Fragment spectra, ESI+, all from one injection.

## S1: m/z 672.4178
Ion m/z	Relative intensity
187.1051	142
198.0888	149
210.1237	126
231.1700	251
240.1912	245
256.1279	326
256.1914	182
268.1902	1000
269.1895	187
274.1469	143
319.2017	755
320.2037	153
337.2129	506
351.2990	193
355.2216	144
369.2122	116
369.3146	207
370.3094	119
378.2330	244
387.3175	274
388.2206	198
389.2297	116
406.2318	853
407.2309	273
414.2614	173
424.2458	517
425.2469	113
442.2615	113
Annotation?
Tentative composition C32H58N5O10+. This ion alone may not settle the call. Elutes at 346 s.
Annotated peaks: 198.0888: C10H14O4+• | 210.1237: C10H16N3O2+ | 231.1700: C11H23N2O3+ | 256.1279: C11H18N3O4+ | 256.1914: C14H26NO3+ | 268.1902: C15H26NO3+ | 269.1895: C19H25O+ | 274.1469: C19H18N2+• | 319.2017: C18H27N2O3+ | 337.2129: C18H29N2O4+ | 355.2216: C18H31N2O5+ | 369.3146: C26H41O+ | 370.3094: C25H40NO+ | 378.2330: C15H32N5O6+ | 406.2318: C21H32N3O5+ | 407.2309: C22H33NO6+•

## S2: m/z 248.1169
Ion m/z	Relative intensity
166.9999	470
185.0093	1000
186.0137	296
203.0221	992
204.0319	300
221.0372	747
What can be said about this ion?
Tentative composition C10H19ClN3O2+. A better scan would help confirm this. Much of the strong signal is not assigned to this ion. Elutes at 411 s.

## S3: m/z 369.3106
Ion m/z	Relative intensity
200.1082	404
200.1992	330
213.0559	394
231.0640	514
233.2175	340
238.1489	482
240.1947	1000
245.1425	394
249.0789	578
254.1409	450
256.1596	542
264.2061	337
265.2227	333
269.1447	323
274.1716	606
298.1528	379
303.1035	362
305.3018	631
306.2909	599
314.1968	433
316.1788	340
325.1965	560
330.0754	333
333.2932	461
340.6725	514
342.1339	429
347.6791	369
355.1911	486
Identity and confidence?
Tentative composition C21H41N2O3+. A better scan would help confirm this. Much of the strong signal is not assigned to this ion. Elutes at 406 s.

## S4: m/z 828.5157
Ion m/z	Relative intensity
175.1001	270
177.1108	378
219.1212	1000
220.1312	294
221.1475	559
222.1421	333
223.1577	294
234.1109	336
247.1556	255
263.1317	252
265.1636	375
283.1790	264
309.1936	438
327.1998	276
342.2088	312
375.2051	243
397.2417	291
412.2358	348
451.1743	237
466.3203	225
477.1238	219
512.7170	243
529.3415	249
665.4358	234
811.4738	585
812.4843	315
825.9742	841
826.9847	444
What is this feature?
Tentative composition C36H78NO19+. A better scan would help confirm this. Elutes at 222 s.

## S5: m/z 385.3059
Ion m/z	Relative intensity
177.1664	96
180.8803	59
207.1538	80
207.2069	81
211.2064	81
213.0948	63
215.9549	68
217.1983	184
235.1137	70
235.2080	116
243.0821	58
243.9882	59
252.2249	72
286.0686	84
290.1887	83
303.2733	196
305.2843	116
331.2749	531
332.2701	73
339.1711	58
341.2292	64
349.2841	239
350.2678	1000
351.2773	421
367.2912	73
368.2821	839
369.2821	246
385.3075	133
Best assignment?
The ion is C21H41N2O4+. A better scan would help confirm this. Elutes at 325 s.
Annotated peaks: 211.2064: C14H27O+ (C7H14N2O3 lost) | 331.2749: C21H35N2O+ (3 H2O lost) | 349.2841: C21H37N2O2+ (2 H2O lost) | 350.2678: C21H36NO3+ (H2O + NH3 lost) | 351.2773: C21H37NO3+• | 385.3075: precursor

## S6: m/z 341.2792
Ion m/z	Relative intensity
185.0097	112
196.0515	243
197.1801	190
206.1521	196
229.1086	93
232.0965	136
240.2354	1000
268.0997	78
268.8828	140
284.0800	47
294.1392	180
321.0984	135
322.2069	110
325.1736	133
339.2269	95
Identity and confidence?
Tentative composition C19H37N2O3+. This ion alone may not settle the call. Much of the strong signal is not assigned to this ion. Elutes at 312 s.

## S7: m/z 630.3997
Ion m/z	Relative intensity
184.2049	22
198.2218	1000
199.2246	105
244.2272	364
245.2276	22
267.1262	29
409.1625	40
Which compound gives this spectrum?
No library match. Candidate ion formulas, none certain: C36H56NO8+, score 0.59. Top candidate: [M+H]+ of C36H55NO8. Under C36H56NO8+: assigned ions: 244.2272 C14H30NO2+, 198.2218 C13H28N+. Elutes at 319 s.

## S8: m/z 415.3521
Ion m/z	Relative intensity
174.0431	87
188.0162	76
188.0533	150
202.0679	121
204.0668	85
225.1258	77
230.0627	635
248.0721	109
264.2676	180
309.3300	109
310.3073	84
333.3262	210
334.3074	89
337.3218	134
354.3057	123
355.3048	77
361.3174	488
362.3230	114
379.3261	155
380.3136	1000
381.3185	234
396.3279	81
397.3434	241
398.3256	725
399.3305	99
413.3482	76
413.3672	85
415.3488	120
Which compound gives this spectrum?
Tentative composition C23H47N2O4+. Elutes at 385 s.

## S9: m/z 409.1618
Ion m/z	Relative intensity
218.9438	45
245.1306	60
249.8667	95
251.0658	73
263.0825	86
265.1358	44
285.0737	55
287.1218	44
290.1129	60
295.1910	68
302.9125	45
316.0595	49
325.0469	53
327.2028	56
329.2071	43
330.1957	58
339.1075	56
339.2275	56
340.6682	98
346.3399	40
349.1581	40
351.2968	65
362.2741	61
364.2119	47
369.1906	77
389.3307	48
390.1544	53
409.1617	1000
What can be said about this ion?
Tentative composition C22H26NaO6+. Elutes at 306 s.

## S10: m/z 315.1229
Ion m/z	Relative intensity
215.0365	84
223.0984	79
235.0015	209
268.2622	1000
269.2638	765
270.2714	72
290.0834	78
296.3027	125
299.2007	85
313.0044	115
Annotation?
Tentative composition C18H19O5+. A better scan would help confirm this. Much of the strong signal is not assigned to this ion. Elutes at 364 s.

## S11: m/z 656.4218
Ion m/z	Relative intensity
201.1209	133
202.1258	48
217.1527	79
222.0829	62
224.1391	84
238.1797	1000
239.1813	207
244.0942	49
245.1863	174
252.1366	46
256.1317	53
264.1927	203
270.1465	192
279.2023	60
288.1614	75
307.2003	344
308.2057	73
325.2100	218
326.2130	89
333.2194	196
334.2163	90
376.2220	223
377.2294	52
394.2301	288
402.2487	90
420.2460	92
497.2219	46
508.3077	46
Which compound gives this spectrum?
Tentative composition C32H58N5O9+. A better scan would help confirm this. Elutes at 356 s.
Annotated peaks: 222.0829: C5H12N5O5+ | 224.1391: C11H18N3O2+ | 238.1797: C14H24NO2+ | 245.1863: C12H25N2O3+ | 279.2023: C11H27N4O4+ | 307.2003: C17H27N2O3+ | 334.2163: C23H28NO+ | 376.2220: C20H30N3O4+ | 377.2294: C17H33N2O7+ | 394.2301: C15H32N5O7+ | 402.2487: C20H36NO7+ | 420.2460: C17H34N5O7+
Candidates for C32H57N5O9 [M+H]+, with the chance of each: Stephensiolide G, CCCCCCCCCCCC(=O)NC1C(=O)NC(CO)C(=O)NC(CO)C(=O)NC(C(C)C)C(=O)NC(C(C)C)C(=O)OC1C 0.10 | not listed 0.90

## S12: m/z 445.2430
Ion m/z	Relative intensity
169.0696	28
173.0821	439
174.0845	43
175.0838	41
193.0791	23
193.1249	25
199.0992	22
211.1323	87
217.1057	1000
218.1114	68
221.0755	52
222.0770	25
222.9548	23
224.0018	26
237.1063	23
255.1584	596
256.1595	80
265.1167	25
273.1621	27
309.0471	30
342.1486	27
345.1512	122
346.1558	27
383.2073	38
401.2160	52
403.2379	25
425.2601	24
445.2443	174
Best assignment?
The ion is C22H37O9+. This ion alone may not settle the call. Elutes at 350 s.

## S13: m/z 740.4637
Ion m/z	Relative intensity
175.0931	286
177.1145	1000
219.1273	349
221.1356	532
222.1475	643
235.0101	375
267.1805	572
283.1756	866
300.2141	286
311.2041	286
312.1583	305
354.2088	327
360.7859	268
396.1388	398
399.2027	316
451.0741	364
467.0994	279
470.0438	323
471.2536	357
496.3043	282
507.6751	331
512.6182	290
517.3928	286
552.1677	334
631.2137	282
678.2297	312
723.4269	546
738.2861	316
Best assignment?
Tentative composition C32H70NO17+. A better scan would help confirm this. Elutes at 216 s.

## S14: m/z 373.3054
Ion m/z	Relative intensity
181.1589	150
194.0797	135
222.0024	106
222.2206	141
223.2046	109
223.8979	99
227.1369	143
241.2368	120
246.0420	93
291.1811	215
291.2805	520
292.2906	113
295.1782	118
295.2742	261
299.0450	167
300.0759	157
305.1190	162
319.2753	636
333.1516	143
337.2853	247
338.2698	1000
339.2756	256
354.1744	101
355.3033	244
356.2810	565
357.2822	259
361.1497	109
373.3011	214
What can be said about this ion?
Tentative composition C20H41N2O4+. Elutes at 328 s.

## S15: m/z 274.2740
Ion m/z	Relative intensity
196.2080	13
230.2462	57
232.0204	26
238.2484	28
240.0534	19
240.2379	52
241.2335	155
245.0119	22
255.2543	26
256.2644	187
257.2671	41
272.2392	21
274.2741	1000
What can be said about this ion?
Tentative composition C16H36NO2+. Elutes at 317 s.

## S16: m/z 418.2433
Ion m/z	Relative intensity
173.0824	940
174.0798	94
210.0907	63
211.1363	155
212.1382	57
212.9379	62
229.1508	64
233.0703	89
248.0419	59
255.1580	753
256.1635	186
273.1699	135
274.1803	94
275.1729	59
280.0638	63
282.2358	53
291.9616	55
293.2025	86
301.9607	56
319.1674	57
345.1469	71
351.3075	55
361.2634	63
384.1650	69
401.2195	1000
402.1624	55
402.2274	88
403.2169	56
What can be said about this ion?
Tentative composition C20H36NO8+. A better scan would help confirm this. Elutes at 354 s.
Annotated peaks: 173.0824: C11H11NO+• | 210.0907: C14H12NO+ | 211.1363: C15H17N+• | 255.1580: C14H23O4+ (C6H13NO4 lost) | 273.1699: C14H25O5+ (C6H11NO3 lost) | 274.1803: C17H24NO2+ (C3H12O6 lost)

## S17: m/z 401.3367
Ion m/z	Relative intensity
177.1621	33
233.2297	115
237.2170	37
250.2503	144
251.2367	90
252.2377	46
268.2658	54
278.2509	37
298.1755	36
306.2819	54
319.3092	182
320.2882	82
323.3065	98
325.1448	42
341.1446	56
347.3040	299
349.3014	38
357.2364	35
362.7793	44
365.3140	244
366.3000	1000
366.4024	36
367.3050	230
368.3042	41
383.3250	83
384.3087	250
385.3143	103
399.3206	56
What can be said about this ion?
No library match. Candidate ion formulas, none certain: C22H45N2O4+, score 0.93. Top candidate: [M+H]+ of C22H44N2O4. Under C22H45N2O4+: peaks explained: 384.3087 C22H42NO4+, 383.3250 C22H43N2O3+, 366.3000 C22H40NO3+, 347.3040 C22H39N2O+, 323.3065 C20H39N2O+, 319.3092 C21H39N2+, 251.2367 C17H31O+. Precursor loses H2O + NH3 to 366.3000, 3 H2O to 347.3040. Elutes at 365 s.

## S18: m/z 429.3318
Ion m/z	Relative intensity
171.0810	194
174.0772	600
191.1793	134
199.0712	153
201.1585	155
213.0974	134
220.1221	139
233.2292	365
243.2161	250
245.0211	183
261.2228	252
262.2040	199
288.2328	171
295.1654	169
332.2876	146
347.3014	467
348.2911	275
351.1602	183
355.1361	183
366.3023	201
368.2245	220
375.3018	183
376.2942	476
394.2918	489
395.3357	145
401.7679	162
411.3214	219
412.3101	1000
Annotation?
Tentative composition C23H45N2O5+. Elutes at 351 s.

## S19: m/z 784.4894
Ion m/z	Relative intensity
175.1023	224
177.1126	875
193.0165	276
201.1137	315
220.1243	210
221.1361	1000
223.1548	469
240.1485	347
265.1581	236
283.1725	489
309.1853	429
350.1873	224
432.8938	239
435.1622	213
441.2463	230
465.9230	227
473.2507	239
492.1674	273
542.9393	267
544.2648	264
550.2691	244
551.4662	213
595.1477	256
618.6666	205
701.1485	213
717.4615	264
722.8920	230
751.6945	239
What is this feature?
Tentative composition C34H74NO18+. A better scan would help confirm this. Elutes at 219 s.

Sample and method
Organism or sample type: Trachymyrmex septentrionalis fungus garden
Mass spectrometer: maXis
Material: fungus garden
Method: C18 reversed phase, ESI, maXis Q-TOF
Extract: dichloromethane/methanol
Dataset: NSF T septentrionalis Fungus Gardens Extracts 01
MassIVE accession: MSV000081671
